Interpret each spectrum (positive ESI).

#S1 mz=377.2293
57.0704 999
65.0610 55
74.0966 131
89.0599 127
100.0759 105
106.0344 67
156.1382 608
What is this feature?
Small ions: 156.1382 C9H18NO+, 100.0759 C5H10NO+, 89.0599 C4H9O2+, 74.0966 C4H12N+, 57.0704 C4H9+. It comes off at 9.8 min.

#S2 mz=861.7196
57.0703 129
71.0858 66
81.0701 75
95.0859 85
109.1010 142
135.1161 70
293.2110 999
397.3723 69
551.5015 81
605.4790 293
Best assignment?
Small ions: 109.1010 C8H13+, 95.0859 C7H11+, 81.0701 C6H9+, 71.0858 C5H11+, 57.0703 C4H9+. It comes off at 10.1 min.

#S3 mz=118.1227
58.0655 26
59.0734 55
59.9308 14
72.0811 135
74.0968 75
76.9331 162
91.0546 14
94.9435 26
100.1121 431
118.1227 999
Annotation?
[M+H]+ of C6H15NO, probably N,N-Diethylethanolamine, CCN(CC)CCO. Class: Organonitrogen compounds. (p = 0.87). It comes off at 10.1 min.
Candidates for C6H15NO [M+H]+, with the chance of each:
  N,N-Diethylethanolamine, CCN(CC)CCO, p=0.87
  none of these, p=0.13
Peak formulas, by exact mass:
  118.1227: C6H16NO+ (precursor)
  100.1121: C6H14N+ (H2O lost)
  74.0968: C4H12N+ (C2H4O lost)
  72.0811: C4H10N+ (C2H6O lost)
  58.0655: C3H8N+ (C3H8O lost)

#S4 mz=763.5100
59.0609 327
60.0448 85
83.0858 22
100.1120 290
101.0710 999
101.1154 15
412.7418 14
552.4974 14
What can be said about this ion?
Small ions: 101.0710 C4H9N2O+, 100.1120 C6H14N+, 60.0448 C2H6NO+, 59.0609 C2H7N2+. It comes off at 10.6 min.

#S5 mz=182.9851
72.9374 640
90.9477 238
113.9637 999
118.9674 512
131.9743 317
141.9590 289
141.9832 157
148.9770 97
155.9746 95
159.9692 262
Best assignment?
Reads as inorganic or metal-containing ion. (p = 0.80). It comes off at 11.9 min.

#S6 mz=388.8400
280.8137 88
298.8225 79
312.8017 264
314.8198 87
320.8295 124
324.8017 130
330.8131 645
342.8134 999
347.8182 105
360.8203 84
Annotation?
Reads as inorganic or metal-containing ion. (p = 0.80). It comes off at 12.0 min.

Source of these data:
Species: Mus musculus
Mass spectrometer: Q Exactive
Preparation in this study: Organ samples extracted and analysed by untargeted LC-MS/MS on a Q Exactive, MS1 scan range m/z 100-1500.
Sample: sex: female; material: lung
Study: ABX 3D Mouse Plates 22-28
Accession: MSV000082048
